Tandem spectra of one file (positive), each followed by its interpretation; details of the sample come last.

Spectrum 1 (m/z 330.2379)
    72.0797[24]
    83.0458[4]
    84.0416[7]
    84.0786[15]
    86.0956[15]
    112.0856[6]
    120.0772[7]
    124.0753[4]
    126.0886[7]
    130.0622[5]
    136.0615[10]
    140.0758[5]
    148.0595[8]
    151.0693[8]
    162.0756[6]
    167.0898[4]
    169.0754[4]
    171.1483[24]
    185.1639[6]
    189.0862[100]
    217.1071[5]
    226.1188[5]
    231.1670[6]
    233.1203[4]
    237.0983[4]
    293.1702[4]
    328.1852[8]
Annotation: Best ion formula, uncertain: C16H32N3O4+. Retention 169 s.
Chance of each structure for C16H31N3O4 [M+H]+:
Val-Val-Ile, CCC(C)C(NC(=O)C(NC(=O)C(N)C(C)C)C(C)C)C(=O)O (0.16)
Leu-Val-Val, CC(C)CC(N)C(=O)NC(C(=O)NC(C(=O)O)C(C)C)C(C)C (0.05)
not listed (0.79)
Peak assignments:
72.0797 = C4H10N+
86.0956 = C5H12N+
112.0856 = C5H10N3+
148.0595 = C5H10NO4+
151.0693 = C4H11N2O4+
169.0754 = C11H9N2+
171.1483 = C9H19N2O+
185.1639 = C10H21N2O+
189.0862 = C7H13N2O4+
231.1670 = C11H23N2O3+

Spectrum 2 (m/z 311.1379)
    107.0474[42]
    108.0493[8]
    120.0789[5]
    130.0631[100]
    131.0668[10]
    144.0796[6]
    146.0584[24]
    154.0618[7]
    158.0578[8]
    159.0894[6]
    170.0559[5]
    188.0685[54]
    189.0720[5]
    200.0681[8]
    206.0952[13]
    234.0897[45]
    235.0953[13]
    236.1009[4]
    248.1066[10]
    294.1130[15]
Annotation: Tentatively O=C(O)C(Cc1c[nH]c2ccccc12)NCc1ccc(O)cc1 or a related isomer (C18H18N2O3, [M+H]+). Retention 174 s.
Chance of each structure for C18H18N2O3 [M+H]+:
O=C(O)C(Cc1c[nH]c2ccccc12)NCc1ccc(O)cc1 (0.28)
O=C(O)C(Cc1c[nH]c2ccccc12)NCc1ccccc1O (0.04)
not listed (0.68)
Peak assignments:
107.0474 = C7H7O+
120.0789 = C8H10N+
130.0631 = C9H8N+
144.0796 = C10H10N+
146.0584 = C9H8NO+
158.0578 = C10H8NO+
159.0894 = C10H11N2+
188.0685 = C11H10NO2+
200.0681 = C12H10NO2+
206.0952 = C15H12N+
234.0897 = C16H12NO+

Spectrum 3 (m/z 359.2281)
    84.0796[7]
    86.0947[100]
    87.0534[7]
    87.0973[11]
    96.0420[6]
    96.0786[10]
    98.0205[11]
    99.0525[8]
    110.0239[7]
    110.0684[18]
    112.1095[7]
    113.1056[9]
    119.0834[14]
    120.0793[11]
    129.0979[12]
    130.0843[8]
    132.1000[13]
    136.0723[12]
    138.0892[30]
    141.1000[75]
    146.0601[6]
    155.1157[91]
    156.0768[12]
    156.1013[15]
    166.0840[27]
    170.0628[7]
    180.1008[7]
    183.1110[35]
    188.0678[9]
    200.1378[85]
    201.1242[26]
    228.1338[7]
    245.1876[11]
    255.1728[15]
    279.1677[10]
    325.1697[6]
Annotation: Likely formula C16H30N4O5 ([M+H]+, ion C16H31N4O5+). Likely class: Polypeptides. Retention 174 s.
Chance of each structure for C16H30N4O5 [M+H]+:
Asn-Leu-Leu, CC(C)CC(NC(=O)C(CC(C)C)NC(=O)C(N)CC(N)=O)C(=O)O (0.30)
not listed (0.70)
Peak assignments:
84.0796 = C5H10N+
86.0947 = C5H12N+
87.0534 = C3H7N2O+
113.1056 = C6H13N2+
119.0834 = C9H11+
120.0793 = C8H10N+
130.0843 = C6H12NO2+
132.1000 = C6H14NO2+
138.0892 = C8H12NO+
141.1000 = C7H13N2O+
155.1157 = C8H15N2O+
156.1013 = C8H14NO2+
166.0840 = C9H12NO2+
180.1008 = C10H14NO2+
183.1110 = C9H15N2O2+
188.0678 = C11H10NO2+
200.1378 = C9H18N3O2+
201.1242 = C14H17O+
245.1876 = C15H23N3+•
279.1677 = C15H23N2O3+

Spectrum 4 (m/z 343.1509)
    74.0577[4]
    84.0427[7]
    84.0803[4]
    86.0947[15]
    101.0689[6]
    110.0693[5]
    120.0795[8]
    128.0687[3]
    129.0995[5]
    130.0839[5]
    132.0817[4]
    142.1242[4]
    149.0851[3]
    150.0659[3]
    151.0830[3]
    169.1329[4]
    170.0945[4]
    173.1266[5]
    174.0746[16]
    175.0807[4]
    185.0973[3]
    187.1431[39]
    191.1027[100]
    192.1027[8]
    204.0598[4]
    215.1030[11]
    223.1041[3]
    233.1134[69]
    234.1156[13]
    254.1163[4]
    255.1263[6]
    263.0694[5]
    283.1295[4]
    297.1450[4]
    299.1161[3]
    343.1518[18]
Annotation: Likely formula C16H18N6O3 ([M+H]+, ion C16H19N6O3+). Retention 169 s.
Chance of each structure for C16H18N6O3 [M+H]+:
CC(=O)Nc1nc(NC2CC2)c2ncn(C3C=CC(C(=O)O)C3)c2n1 (in silico) (0.18)
not listed (0.82)
Peak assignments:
84.0427 = C4H6NO+
84.0803 = C5H10N+
86.0947 = C5H12N+
110.0693 = C5H8N3+
120.0795 = C8H10N+
174.0746 = C8H8N5+
191.1027 = C8H11N6+
343.1518 = C16H19N6O3+ (precursor)

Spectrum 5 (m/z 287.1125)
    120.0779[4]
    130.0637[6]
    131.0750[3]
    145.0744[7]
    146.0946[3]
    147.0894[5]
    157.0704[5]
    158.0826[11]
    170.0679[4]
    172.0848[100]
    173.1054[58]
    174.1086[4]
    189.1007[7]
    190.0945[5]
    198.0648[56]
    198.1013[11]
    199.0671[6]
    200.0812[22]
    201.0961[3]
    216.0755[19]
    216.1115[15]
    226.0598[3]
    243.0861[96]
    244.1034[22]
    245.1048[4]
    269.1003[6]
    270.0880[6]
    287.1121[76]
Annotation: Likely 10-(2-hydroxyethyl)-7,8-dimethylbenzo[g]pteridine-2,4-dione, Cc1cc2nc3c(=O)[nH]c(=O)nc-3n(CCO)c2cc1C (C14H14N4O3, [M+H]+). Retention 177 s.
Chance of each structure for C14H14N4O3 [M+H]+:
10-(2-hydroxyethyl)-7,8-dimethylbenzo[g]pteridine-2,4-dione, Cc1cc2nc3c(=O)[nH]c(=O)nc-3n(CCO)c2cc1C (0.77)
not listed (0.23)
Peak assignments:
130.0637 = C9H8N+
145.0744 = C9H9N2+
147.0894 = C9H11N2+
157.0704 = C5H9N4O2+
158.0826 = C10H10N2+•
172.0848 = C10H10N3+
173.1054 = C11H13N2+
189.1007 = C11H13N2O+
190.0945 = C10H12N3O+
198.0648 = C11H8N3O+
198.1013 = C12H12N3+
216.0755 = C11H10N3O2+
216.1115 = C12H14N3O+
243.0861 = C12H11N4O2+
269.1003 = C14H13N4O2+
287.1121 = C14H15N4O3+ (precursor)

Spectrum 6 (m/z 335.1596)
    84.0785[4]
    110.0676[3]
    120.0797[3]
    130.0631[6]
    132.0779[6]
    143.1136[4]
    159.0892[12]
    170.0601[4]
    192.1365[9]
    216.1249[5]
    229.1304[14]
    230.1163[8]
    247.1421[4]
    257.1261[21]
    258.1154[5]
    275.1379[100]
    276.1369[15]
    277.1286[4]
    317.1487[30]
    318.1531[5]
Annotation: Likely formula C17H22N2O5 ([M+H]+, ion C17H23N2O5+). Retention 165 s.
Peak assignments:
130.0631 = C9H8N+
159.0892 = C10H11N2+
192.1365 = C12H18NO+
229.1304 = C14H17N2O+
230.1163 = C14H16NO2+
257.1261 = C15H17N2O2+
275.1379 = C15H19N2O3+

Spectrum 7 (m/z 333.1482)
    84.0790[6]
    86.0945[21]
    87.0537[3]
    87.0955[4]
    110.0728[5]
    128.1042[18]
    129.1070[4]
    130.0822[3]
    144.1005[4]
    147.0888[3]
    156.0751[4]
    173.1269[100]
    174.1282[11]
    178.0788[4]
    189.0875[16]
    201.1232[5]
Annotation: Small ions: 86.0945 C5H12N+, 84.0790 C5H10N+. Commonly read as 86.0945 (leucine or isoleucine immonium), though other structures fit. Retention 171 s.

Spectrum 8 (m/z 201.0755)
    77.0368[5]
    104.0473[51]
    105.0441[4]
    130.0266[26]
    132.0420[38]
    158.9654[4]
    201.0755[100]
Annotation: Ranked ion formulas (unconfirmed): C10H9N4O+ 0.29. Retention 166 s.

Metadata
Sample origin: Homo sapiens
MS platform: maXis
Preparation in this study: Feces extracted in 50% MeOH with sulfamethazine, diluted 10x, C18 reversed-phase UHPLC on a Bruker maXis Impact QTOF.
Sample metadata: extract: 50% methanol; method: C18 RP-UHPLC, Bruker maXis Impact; clinical group: HIV infection with opioid and methamphetamine addiction; material: feces; treatment: no buffer
Data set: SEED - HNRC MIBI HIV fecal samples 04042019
